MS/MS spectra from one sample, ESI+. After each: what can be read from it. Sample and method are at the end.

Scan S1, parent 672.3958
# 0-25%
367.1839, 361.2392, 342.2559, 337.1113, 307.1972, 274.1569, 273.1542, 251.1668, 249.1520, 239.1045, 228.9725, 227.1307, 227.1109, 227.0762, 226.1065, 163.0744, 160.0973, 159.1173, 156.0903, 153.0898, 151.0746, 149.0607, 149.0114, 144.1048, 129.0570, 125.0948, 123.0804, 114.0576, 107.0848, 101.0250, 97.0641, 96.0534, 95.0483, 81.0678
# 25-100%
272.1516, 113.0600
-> Fragments with one fitting formula: 123.0804 C8H11O+, 113.0600 C6H9O2+. Elutes at 289 s.

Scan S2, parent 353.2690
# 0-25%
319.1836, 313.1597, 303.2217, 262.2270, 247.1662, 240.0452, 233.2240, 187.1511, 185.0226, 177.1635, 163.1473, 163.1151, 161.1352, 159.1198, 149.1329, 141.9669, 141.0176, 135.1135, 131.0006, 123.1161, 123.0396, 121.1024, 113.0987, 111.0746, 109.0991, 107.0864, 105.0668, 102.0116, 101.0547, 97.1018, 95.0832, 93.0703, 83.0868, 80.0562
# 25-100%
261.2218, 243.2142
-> A weak lead: MG 18:3, C21H36O4, [M+H]+. Estimated probability 0.58. Elutes at 290 s.
Fragment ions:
- 93.0703 = C7H9+
- 97.1018 = C7H13+
- 107.0864 = C8H11+
- 123.1161 = C9H15+
- 141.0176 = C6H5O4+
- 149.1329 = C11H17+
- 177.1635 = C13H21+ (loss of C8H16O4)
- 261.2218 = C18H29O+ (loss of C3H8O3)

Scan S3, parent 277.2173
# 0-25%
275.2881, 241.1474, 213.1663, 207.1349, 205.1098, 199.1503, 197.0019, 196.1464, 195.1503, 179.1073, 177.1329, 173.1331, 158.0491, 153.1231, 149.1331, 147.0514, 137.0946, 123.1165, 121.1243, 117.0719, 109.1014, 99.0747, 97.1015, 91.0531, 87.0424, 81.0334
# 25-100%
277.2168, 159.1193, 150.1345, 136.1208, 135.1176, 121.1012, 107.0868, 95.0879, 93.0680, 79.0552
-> Ion formula C18H29O2+; adduct and structure open. Much of the strong signal is not assigned to this ion. Elutes at 293 s.

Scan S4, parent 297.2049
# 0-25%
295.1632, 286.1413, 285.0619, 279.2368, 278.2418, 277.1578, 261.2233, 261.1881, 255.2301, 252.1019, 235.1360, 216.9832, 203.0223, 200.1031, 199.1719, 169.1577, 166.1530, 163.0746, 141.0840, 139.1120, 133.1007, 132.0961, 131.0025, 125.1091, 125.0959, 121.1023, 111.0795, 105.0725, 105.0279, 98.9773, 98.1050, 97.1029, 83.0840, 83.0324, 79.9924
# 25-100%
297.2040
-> Ion formula C15H30NaO4+; adduct and structure open. Another ion of the same compound would help confirm this. Elutes at 308 s.

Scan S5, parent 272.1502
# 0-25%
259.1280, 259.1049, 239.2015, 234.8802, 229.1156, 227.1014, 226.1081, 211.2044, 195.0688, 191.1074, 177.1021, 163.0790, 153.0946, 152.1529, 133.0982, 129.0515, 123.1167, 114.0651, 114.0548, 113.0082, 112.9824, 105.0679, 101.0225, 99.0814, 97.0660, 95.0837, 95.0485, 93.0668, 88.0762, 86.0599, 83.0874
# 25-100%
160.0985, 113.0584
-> Tentative composition C13H22NO5+. This scan alone may not settle the call. Elutes at 314 s.

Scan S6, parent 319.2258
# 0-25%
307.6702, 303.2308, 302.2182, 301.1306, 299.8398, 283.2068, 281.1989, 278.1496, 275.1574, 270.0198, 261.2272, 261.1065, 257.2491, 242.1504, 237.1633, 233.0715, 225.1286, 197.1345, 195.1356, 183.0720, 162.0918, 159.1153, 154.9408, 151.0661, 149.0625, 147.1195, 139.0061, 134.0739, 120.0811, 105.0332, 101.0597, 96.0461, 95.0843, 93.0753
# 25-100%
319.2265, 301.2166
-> Fragments with one fitting formula: 101.0597 C5H9O2+. Elutes at 314 s.

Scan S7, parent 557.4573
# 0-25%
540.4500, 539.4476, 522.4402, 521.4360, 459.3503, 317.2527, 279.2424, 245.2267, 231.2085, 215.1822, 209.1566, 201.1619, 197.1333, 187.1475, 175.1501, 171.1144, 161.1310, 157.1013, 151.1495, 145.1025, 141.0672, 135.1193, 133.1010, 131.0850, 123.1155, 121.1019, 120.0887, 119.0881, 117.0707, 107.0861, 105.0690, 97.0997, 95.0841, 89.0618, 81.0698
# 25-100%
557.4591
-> Ion formula C36H61O4+; adduct and structure open. Elutes at 315 s.

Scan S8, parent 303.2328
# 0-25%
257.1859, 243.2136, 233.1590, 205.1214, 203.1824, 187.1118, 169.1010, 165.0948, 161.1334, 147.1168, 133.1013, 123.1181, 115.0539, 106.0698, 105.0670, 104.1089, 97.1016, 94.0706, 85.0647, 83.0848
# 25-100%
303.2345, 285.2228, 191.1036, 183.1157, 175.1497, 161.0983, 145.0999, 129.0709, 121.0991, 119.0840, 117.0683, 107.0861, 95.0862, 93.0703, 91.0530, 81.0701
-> Precursor loses H2O to 285.2228. Fragments with one fitting formula: 147.1168 C11H15+, 133.1013 C10H13+, 115.0539 C9H7+, 107.0861 C8H11+, 97.1016 C7H13+, 95.0862 C7H11+, 93.0703 C7H9+, 85.0647 C5H9O+, 81.0701 C6H9+. Elutes at 321 s.

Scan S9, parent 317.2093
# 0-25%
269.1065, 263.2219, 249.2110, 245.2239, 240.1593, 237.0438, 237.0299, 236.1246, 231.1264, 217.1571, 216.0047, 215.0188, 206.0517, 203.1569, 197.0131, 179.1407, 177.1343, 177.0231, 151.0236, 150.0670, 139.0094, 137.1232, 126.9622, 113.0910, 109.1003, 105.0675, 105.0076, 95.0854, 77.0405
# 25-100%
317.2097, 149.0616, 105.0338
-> Ion formula C18H30NaO3+; adduct and structure open. Another ion of the same compound would help confirm this. Much of the strong signal is not assigned to this ion. Elutes at 324 s.

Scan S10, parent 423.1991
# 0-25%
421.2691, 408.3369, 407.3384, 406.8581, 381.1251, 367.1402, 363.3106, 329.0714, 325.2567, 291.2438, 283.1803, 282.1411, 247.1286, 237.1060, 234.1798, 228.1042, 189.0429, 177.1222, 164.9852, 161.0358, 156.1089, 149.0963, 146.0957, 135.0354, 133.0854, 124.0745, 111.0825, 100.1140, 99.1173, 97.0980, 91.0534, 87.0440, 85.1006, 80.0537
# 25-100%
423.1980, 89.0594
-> Ion formula C20H32NaO8+; adduct and structure open. Another ion of the same compound would help confirm this. Elutes at 342 s.

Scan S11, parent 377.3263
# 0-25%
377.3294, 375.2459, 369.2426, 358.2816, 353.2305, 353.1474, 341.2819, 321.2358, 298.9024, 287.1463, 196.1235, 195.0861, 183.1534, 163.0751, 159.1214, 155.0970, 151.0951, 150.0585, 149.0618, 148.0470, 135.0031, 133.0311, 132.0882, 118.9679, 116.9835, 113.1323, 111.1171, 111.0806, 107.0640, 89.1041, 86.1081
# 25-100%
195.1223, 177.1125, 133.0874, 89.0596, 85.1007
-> Fragments with one fitting formula: 113.1323 C8H17+, 111.1171 C8H15+, 89.0596 C4H9O2+, 85.1007 C6H13+. Often a marker: 89.0596 (polyethylene glycol unit); isomers are possible. Elutes at 366 s.

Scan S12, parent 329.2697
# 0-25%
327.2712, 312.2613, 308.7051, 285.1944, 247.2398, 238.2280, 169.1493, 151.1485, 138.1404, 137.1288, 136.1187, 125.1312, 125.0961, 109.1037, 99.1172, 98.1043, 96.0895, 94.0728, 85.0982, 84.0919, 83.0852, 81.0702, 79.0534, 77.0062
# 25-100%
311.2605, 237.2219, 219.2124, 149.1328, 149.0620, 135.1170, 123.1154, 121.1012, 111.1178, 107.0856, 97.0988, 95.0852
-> Fragments with one fitting formula: 151.1485 C11H19+, 125.0961 C8H13O+, 121.1012 C9H13+, 107.0856 C8H11+, 99.1172 C7H15+, 95.0852 C7H11+, 83.0852 C6H11+, 81.0702 C6H9+. Elutes at 367 s.

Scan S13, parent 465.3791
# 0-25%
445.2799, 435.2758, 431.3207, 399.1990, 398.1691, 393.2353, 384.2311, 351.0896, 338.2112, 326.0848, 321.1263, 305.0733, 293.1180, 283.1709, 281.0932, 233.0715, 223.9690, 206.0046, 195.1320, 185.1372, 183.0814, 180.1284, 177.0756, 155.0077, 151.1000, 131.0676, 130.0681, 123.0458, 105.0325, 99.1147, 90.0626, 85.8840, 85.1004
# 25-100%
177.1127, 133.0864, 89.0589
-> Tentative composition C25H53O7+. Estimated probability 0.58. Elutes at 379 s.
Candidates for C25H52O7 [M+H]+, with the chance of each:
- 0.32 CCCCCCCCCCCCCOCCOCCOCCOCCOCCOCCO
- 0.68 something else
Fragment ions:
- 85.1004 = C6H13+
- 177.0756 = C7H13O5+

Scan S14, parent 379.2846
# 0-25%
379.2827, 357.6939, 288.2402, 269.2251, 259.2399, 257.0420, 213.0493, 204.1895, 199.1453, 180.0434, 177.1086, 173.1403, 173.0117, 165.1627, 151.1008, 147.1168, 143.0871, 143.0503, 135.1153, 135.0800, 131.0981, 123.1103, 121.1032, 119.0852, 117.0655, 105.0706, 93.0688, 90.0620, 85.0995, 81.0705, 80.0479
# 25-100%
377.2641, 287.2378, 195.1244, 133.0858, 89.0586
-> Tentative composition C23H39O4+. This spectrum alone may not be enough to confirm it. Elutes at 380 s.

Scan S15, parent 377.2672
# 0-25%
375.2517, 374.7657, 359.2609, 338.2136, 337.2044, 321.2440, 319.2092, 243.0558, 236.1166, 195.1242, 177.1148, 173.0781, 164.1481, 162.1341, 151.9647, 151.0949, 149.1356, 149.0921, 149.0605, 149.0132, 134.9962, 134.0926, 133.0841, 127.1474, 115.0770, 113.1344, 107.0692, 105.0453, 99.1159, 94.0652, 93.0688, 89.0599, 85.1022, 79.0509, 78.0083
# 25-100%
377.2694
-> Fragments with one fitting formula: 149.0921 C5H13N2O3+, 105.0453 C6H5N2+, 94.0652 C6H8N+, 89.0599 C4H9O2+. Often a marker: 89.0599 (polyethylene glycol unit); isomers are possible. Elutes at 383 s.

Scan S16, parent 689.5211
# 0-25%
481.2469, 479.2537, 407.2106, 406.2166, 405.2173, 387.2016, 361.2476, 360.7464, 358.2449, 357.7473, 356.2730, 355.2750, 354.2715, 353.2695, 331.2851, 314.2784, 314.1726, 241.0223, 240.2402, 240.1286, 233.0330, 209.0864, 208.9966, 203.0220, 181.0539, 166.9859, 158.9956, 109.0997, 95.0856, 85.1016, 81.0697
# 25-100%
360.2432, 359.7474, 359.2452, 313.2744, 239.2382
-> Fragments with one fitting formula: 95.0856 C7H11+, 85.1016 C6H13+, 81.0697 C6H9+. Elutes at 402 s.

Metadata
Sample origin: Homo sapiens
Acquired on: maXis
Sample metadata: extract: ethanol extraction; clinical group: rotavirus vaccine non-responder; material: stool; recent antibiotic use: <1 week
Study: CMI - UVA Fecal Metabolomics 10.11.2018
Tags: CMI, GNPS, Fecal, Metabolomics
